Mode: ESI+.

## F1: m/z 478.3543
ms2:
  - {mass: 105.034, intensity: 0.19, annotation: "C7H5O+"}
  - {mass: 149.059, intensity: 0.70, annotation: "C9H9O2+"}
  - {mass: 150.063, intensity: 0.07}
  - {mass: 163.073, intensity: 0.28, annotation: "C10H11O2+"}
  - {mass: 281.247, intensity: 0.23, annotation: "C18H33O2+"}
  - {mass: 295.264, intensity: 1.00, annotation: "C19H35O2+"}
  - {mass: 296.267, intensity: 0.20}
  - {mass: 297.264, intensity: 0.05}
  - {mass: 397.330, intensity: 0.13, annotation: "C24H45O4+ loss of C4H3NO"}
  - {mass: 476.366, intensity: 0.06}
Call: Tentative composition C28H48NO5+. Observed at 8.6 min.

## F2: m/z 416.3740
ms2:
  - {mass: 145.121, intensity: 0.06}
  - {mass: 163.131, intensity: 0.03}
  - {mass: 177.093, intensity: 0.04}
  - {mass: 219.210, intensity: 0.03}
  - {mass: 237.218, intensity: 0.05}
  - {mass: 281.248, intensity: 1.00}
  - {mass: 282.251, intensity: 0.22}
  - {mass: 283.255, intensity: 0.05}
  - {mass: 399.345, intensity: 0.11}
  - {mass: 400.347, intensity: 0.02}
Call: C24H50NO4+; most likely C24H46O4 as [M+NH4]+. No structure assigned. Much of the strong signal is not assigned to this ion. Observed at 8.7 min.

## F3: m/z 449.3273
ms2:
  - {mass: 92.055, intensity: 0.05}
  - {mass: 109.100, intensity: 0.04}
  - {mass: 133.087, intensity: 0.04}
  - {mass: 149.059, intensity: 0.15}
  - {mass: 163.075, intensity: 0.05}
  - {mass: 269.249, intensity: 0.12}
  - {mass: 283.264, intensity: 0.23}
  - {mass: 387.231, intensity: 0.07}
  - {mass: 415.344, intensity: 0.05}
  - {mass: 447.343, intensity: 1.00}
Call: Composition C27H45O5+; not identified further. A better scan would help confirm this. Much of the strong signal is not assigned to this ion. Observed at 8.8 min.

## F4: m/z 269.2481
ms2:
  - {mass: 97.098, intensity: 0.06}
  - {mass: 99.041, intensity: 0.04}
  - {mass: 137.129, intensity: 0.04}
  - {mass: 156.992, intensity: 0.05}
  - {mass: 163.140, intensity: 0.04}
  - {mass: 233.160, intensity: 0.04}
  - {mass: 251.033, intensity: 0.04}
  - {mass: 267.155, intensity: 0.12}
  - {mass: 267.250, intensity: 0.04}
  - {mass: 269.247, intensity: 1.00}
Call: Tentative composition C17H33O2+. A better scan would help confirm this. Observed at 8.8 min.

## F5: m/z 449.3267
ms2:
  - {mass: 105.035, intensity: 0.16}
  - {mass: 149.060, intensity: 0.79, annotation: "C9H9O2+"}
  - {mass: 150.065, intensity: 0.04}
  - {mass: 163.075, intensity: 0.07, annotation: "C10H11O2+"}
  - {mass: 239.149, intensity: 0.05}
  - {mass: 269.251, intensity: 0.12}
  - {mass: 283.262, intensity: 1.00, annotation: "C18H35O2+"}
  - {mass: 284.264, intensity: 0.20}
  - {mass: 446.403, intensity: 0.05}
  - {mass: 447.342, intensity: 0.35}
Call: [M+H]+ of C27H44O5; probably 2-(2-hexadecanoyloxyethoxy)ethyl benzoate, CCCCCCCCCCCCCCCC(=O)OCCOCCOC(=O)c1ccccc1 or a near isomer. Observed at 8.8 min.
Ranked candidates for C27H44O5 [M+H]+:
- 2-(2-hexadecanoyloxyethoxy)ethyl benzoate, CCCCCCCCCCCCCCCC(=O)OCCOCCOC(=O)c1ccccc1 0.70
- none of these 0.30

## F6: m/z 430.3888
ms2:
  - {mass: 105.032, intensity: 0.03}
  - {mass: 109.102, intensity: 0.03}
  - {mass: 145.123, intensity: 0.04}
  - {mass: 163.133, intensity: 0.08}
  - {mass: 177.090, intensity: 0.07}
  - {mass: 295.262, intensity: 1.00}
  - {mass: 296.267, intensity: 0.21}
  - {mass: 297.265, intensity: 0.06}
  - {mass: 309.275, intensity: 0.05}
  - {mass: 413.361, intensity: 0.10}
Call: Tentative composition C25H52NO4+. Much of the strong signal is not assigned to this ion. Observed at 8.9 min.

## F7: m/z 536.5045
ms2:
  - {mass: 151.078, intensity: 0.13}
  - {mass: 221.155, intensity: 0.12}
  - {mass: 256.262, intensity: 0.12, annotation: "C16H34NO+"}
  - {mass: 280.264, intensity: 0.34, annotation: "C18H34NO+"}
  - {mass: 281.267, intensity: 0.16}
  - {mass: 298.271, intensity: 0.32, annotation: "C18H36NO2+"}
  - {mass: 308.294, intensity: 0.11, annotation: "C20H38NO+"}
  - {mass: 518.491, intensity: 0.24, annotation: "C34H64NO2+ loss of H2O"}
  - {mass: 519.501, intensity: 0.20}
  - {mass: 536.502, intensity: 1.00, annotation: "C34H66NO3+ (precursor)"}
Call: Tentative composition C34H66NO3+. Observed at 9.1 min.

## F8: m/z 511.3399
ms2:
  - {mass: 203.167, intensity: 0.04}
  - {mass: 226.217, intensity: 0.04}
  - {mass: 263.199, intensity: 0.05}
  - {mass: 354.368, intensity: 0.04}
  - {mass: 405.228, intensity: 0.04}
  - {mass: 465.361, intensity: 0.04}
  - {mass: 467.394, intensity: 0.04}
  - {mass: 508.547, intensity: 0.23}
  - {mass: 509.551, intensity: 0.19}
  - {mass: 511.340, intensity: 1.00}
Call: Tentative composition C30H48NaO5+. Another ion of the same compound would help confirm this. Observed at 9.1 min.

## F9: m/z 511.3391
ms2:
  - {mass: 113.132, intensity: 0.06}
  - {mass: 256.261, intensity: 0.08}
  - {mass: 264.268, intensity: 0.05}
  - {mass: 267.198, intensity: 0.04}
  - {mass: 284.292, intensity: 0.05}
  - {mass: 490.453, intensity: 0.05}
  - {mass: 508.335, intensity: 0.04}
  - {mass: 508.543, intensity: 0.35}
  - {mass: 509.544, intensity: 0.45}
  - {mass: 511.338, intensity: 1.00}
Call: Tentative composition C30H48NaO5+. Another ion of the same compound would help confirm this. Observed at 9.1 min.

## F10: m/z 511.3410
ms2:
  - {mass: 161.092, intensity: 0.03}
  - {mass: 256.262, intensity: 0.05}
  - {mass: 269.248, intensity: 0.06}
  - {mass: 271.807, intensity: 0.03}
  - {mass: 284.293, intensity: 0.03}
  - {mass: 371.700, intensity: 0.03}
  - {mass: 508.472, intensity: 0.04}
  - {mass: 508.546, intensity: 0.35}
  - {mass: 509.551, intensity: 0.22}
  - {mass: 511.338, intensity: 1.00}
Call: Tentative composition C30H48NaO5+. Another ion of the same compound would help confirm this. Observed at 9.2 min.

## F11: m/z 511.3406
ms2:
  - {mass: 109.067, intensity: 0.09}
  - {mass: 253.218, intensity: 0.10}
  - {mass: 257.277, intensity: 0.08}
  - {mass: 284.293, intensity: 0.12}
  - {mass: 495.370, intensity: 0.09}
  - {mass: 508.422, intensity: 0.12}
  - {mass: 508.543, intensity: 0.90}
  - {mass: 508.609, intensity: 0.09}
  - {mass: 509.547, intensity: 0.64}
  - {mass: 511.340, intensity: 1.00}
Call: Tentative composition C30H48NaO5+. Another ion of the same compound would help confirm this. Much of the strong signal is not assigned to this ion. Observed at 9.2 min.

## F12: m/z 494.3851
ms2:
  - {mass: 105.033, intensity: 0.16, annotation: "C7H5O+"}
  - {mass: 149.058, intensity: 0.26, annotation: "C9H9O2+"}
  - {mass: 163.075, intensity: 0.71, annotation: "C10H11O2+"}
  - {mass: 297.279, intensity: 1.00, annotation: "C19H37O2+"}
  - {mass: 298.280, intensity: 0.36}
  - {mass: 311.294, intensity: 0.37, annotation: "C20H39O2+"}
  - {mass: 460.445, intensity: 0.13}
  - {mass: 478.468, intensity: 0.26}
  - {mass: 479.460, intensity: 0.19}
  - {mass: 492.424, intensity: 0.15}
Call: Tentative composition C29H52NO5+. Observed at 9.2 min.

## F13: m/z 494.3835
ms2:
  - {mass: 105.034, intensity: 0.29, annotation: "C7H5O+"}
  - {mass: 163.074, intensity: 0.63, annotation: "C10H11O2+"}
  - {mass: 164.076, intensity: 0.14}
  - {mass: 181.127, intensity: 0.09}
  - {mass: 297.277, intensity: 1.00, annotation: "C19H37O2+"}
  - {mass: 298.279, intensity: 0.19}
  - {mass: 311.294, intensity: 0.32, annotation: "C20H39O2+"}
  - {mass: 449.392, intensity: 0.12}
  - {mass: 450.396, intensity: 0.09, annotation: "C28H52NO3+ loss of CO2"}
  - {mass: 456.313, intensity: 0.10}
Call: Tentative composition C29H52NO5+. Observed at 9.3 min.

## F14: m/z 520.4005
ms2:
  - {mass: 105.033, intensity: 0.24, annotation: "C7H5O+"}
  - {mass: 163.076, intensity: 0.56, annotation: "C10H11O2+"}
  - {mass: 164.077, intensity: 0.09}
  - {mass: 164.106, intensity: 0.07, annotation: "C10H14NO+"}
  - {mass: 177.095, intensity: 0.07}
  - {mass: 235.250, intensity: 0.06}
  - {mass: 323.296, intensity: 1.00, annotation: "C21H39O2+"}
  - {mass: 324.296, intensity: 0.17}
  - {mass: 325.310, intensity: 0.07, annotation: "C21H41O2+"}
  - {mass: 338.315, intensity: 0.10}
Call: Tentative composition C31H54NO5+. Observed at 9.4 min.

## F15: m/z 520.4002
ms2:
  - {mass: 105.034, intensity: 0.26, annotation: "C7H5O+"}
  - {mass: 107.091, intensity: 0.03}
  - {mass: 121.102, intensity: 0.04}
  - {mass: 149.061, intensity: 0.12}
  - {mass: 163.075, intensity: 0.67, annotation: "C10H11O2+"}
  - {mass: 164.078, intensity: 0.08}
  - {mass: 323.294, intensity: 1.00, annotation: "C21H39O2+"}
  - {mass: 324.295, intensity: 0.33}
  - {mass: 325.299, intensity: 0.05}
  - {mass: 337.312, intensity: 0.13}
Call: C31H54NO5+; most likely C31H50O5 as [M+NH4]+. No structure assigned. Observed at 9.4 min.

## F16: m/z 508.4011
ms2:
  - {mass: 105.032, intensity: 0.30, annotation: "C7H5O+"}
  - {mass: 110.105, intensity: 0.10}
  - {mass: 163.074, intensity: 0.68, annotation: "C10H11O2+"}
  - {mass: 164.081, intensity: 0.18}
  - {mass: 244.228, intensity: 0.14, annotation: "C14H30NO2+"}
  - {mass: 311.295, intensity: 1.00, annotation: "C20H39O2+"}
  - {mass: 312.298, intensity: 0.32}
  - {mass: 313.300, intensity: 0.11}
  - {mass: 325.308, intensity: 0.13, annotation: "C21H41O2+"}
  - {mass: 338.104, intensity: 0.14}
Call: Tentative composition C30H54NO5+. Observed at 9.5 min.

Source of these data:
Organism: Homo sapiens
Acquired on: maXis
Preparation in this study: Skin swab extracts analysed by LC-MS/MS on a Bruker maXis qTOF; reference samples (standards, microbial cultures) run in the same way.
Material: skin swab
Study: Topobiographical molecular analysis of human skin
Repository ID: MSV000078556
